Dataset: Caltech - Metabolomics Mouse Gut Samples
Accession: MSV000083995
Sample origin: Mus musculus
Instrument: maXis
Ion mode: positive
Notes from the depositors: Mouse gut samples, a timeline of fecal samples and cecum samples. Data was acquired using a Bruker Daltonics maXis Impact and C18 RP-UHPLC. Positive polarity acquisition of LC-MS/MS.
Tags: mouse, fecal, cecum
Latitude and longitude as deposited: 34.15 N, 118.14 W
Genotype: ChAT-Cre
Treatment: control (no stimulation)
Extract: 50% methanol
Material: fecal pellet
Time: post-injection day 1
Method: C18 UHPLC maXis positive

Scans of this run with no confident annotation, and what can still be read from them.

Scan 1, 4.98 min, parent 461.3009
84.0804;176 (C5H10N+)
130.0853;187 (C6H12NO2+)
189.1263;65 (C13H17O+)
208.0976;117 (C14H12N2+•)
255.1743;111 (C18H23O+)
274.1432;574 (C16H20NO3+)
275.1475;121
291.1709;98
337.1745;999 (C17H25N2O5+)
338.1779;190
375.2266;72 (C21H31N2O4+ (C5H10O lost))
393.2370;245 (C21H33N2O5+ (C5H8 lost))
394.2432;58
405.2368;79 (C22H33N2O5+ (C4H8 lost))
ID: C26H41N2O5+; most likely C26H40N2O5 as [M+H]+. No structure assigned. A better scan would help confirm this.

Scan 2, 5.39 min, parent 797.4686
141.0183;560 (C6H5O4+)
159.0288;198 (C6H7O5+)
163.0597;233 (C6H11O5+)
177.0379;146 (C6H9O6+)
203.1790;336 (C15H23+)
215.1791;139 (C16H23+)
217.1949;188 (C16H25+)
219.1736;166 (C15H23O+)
221.1885;173 (C15H25O+)
247.2044;154 (C17H27O+)
423.3614;999 (C30H47O+)
424.3666;312
441.3727;823 (C30H49O2+)
442.3752;280
ID: [M+H]+ of C42H68O14; a weak lead is Soyasaponin III, CC1(C)CC(O)C2(C)CCC3(C)C(=CCC4C5(C)CCC(OC6OC(C(=O)O)C(O)C(O)C6OC6OC(CO)C(O)C(O)C6O)C(C)(CO)C5CCC43C)C2C1 or something close to it.
Chance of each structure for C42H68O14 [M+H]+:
Soyasaponin III, CC1(C)CC(O)C2(C)CCC3(C)C(=CCC4C5(C)CCC(OC6OC(C(=O)O)C(O)C(O)C6OC6OC(CO)C(O)C(O)C6O)C(C)(CO)C5CCC43C)C2C1: 0.69
CC1(C)CC2C3=CCC4C5(C)CCC(OC6OC(C(=O)O)C(O)C(O)C6OC6OC(CO)C(O)C(O)C6O)C(C)(CO)C5CCC4(C)C3(C)CCC2(C)CC1O: 0.07
something else: 0.24

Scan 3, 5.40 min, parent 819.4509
269.0618;18 (C10H14NaO7+)
281.0643;22 (C13H13O7+)
343.0616;36 (C12H16NaO10+)
361.0747;185
362.0797;24
819.4510;999 (precursor)
ID: [M+Na]+ of C42H68O14; a weak lead is Soyasaponin III, CC1(C)CC(O)C2(C)CCC3(C)C(=CCC4C5(C)CCC(OC6OC(C(=O)O)C(O)C(O)C6OC6OC(CO)C(O)C(O)C6O)C(C)(CO)C5CCC43C)C2C1 or something close to it. Likely class: Prenol lipids.
Chance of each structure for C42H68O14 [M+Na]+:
Soyasaponin III, CC1(C)CC(O)C2(C)CCC3(C)C(=CCC4C5(C)CCC(OC6OC(C(=O)O)C(O)C(O)C6OC6OC(CO)C(O)C(O)C6O)C(C)(CO)C5CCC43C)C2C1: 0.42
CC1(C)CCC2(CO)C(O)CC3(C)C(=CCC4C5(C)CCC(OC6OC(C(=O)O)C(O)C(O)C6OC6OC(CO)C(O)C(O)C6O)C(C)(C)C5CCC43C)C2C1: 0.10
CC1(C)CC2C3=CCC4C5(C)CCC(OC6OC(C(=O)O)C(O)C(O)C6OC6OC(CO)C(O)C(O)C6O)C(C)(CO)C5CCC4(C)C3(C)CCC2(C)CC1O: 0.08
CC1(C)CCC2(C(=O)O)CCC3(C)C(CCC4C5(C)CCCC(C)(OC6OC(C(=O)O)C(O)C(O)C6OC6OC(CO)C(O)C(O)C6O)C5CCC43C)C2(C)C1: 0.03
something else: 0.37

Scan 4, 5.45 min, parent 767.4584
141.0183;308 (C6H5O4+)
159.0284;120 (C6H7O5+)
203.1793;295 (C15H23+)
217.1940;200 (C16H25+)
219.1744;145 (C15H23O+)
221.1875;144
233.1920;139
247.2045;126 (C17H27O+)
405.3495;194 (C30H45+)
423.3623;999 (C30H47O+)
424.3639;225
441.3731;709 (C30H49O2+)
442.3777;312
599.3851;125
ID: Likely Soyasaponin IV, CC1(C)CC(O)C2(C)CCC3(C)C(=CCC4C5(C)CCC(OC6OC(C(=O)O)C(O)C(O)C6OC6OCC(O)C(O)C6O)C(C)(CO)C5CCC43C)C2C1 or a close isomer (C41H66O13, [M+H]+).
Chance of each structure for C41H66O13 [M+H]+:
Soyasaponin IV, CC1(C)CC(O)C2(C)CCC3(C)C(=CCC4C5(C)CCC(OC6OC(C(=O)O)C(O)C(O)C6OC6OCC(O)C(O)C6O)C(C)(CO)C5CCC43C)C2C1: 0.31
CC1(C)CC(O)C2(C)CCC3(C)C(=CCC4C5(C)CCC(OC6OC(C(=O)O)C(O)C(O)C6OC6OC(CO)C(O)C6O)C(C)(CO)C5CCC43C)C2C1: 0.05
something else: 0.64

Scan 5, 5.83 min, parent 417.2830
91.0533;25 (C7H7+)
107.0853;41 (C8H11+)
119.0847;456 (C9H11+)
120.0884;52
135.0796;87 (C9H11O+)
417.2822;999 (precursor)
ID: Tentative composition C20H42NaO7+. Another ion of the same compound would help confirm this.

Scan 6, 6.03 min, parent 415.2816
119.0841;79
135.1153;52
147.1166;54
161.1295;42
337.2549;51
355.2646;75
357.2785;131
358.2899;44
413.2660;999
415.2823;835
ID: Composition C24H40NaO4+; not identified further.

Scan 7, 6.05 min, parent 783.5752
337.2528;315 (C24H33O+)
338.2551;62
355.2632;999 (C24H35O2+)
356.2660;268
357.2763;280 (C24H37O2+)
358.2817;80
373.2728;497 (C24H37O3+)
374.2761;145
ID: [M+H]+ of C48H78O8; a weak lead is CC(CCC(=O)O)C1CCC2C3C(O)CC4CC(OC(=O)CCC(C)C5CCC6C7C(O)CC8CC(O)CCC8(C)C7CC(O)C56C)CCC4(C)C3CCC12C or something close to it.
Chance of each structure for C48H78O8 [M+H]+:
CC(CCC(=O)O)C1CCC2C3C(O)CC4CC(OC(=O)CCC(C)C5CCC6C7C(O)CC8CC(O)CCC8(C)C7CC(O)C56C)CCC4(C)C3CCC12C: 0.42
CC(CCC(=O)OC1CCC2(C)C(C1)CC(O)C1C2CC(O)C2(C)C(C(C)CCC(=O)O)CCC12)C1CCC2C3CCC4CC(O)CCC4(C)C3CC(O)C12C: 0.12
CC(CCC(=O)OC1CCC2(C)C(C1)CC(O)C1C2CC(O)C2(C)C(C(C)CCC(=O)O)CCC12)C1CCC2C3C(O)CC4CC(O)CCC4(C)C3CCC12C: 0.07
something else: 0.39

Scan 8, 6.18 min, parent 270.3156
102.1263;26
184.2038;35
186.2210;294 (C12H28N+ (C6H12 lost))
187.2228;29
270.3147;999 (precursor)
ID: Composition C18H40N+; not identified further. Likely class: Organonitrogen compounds. A better scan would help confirm this.

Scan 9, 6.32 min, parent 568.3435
86.0974;55
104.1063;204 (C5H14NO+)
184.0724;999 (C5H15NO4P+)
185.0771;52
568.3367;168 (precursor)
ID: Probably LPC 22:6, C30H50NO7P, as [M+H]+.

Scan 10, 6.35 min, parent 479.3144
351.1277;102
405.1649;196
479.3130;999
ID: Composition C29H44NaO4+; not identified further. Another ion of the same compound would help confirm this.

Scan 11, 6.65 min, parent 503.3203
445.3109;142 (C22H46NaO7+ (C2H2O2 lost))
446.3246;27
501.2950;41
503.3192;999 (precursor)
ID: Tentative composition C24H48NaO9+.
Chance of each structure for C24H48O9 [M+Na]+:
CCCCCCCCCCOCCOCCOCCOCCOCCOCCOCC(=O)O: 0.43
something else: 0.57

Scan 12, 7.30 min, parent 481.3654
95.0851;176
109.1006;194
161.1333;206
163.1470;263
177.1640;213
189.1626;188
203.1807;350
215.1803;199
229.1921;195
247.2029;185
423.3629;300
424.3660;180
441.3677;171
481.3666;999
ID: Low-mass fragments fit 163.1470 C12H19+, 109.1006 C8H13+, 95.0851 C7H11+. No formula scored well. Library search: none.

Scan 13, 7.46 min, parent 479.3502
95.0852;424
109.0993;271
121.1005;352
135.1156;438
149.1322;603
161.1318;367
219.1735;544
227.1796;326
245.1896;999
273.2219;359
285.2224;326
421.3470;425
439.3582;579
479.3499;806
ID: Low-mass fragments fit 161.1318 C12H17+, 149.1322 C11H17+, 135.1156 C10H15+, 121.1005 C9H13+, 95.0852 C7H11+. No formula scored well. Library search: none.

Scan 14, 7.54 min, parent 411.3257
135.1169;47 (C10H15+)
175.1123;70
189.1232;59
203.1430;243 (C14H19O+)
217.1581;227 (C15H21O+)
218.1639;69
411.3256;999 (precursor)
ID: Tentative composition C28H43O2+.

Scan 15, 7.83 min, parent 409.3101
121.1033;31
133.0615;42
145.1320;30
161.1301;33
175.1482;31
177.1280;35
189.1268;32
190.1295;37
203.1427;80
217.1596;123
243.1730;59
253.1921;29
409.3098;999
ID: Tentative composition C28H41O2+.
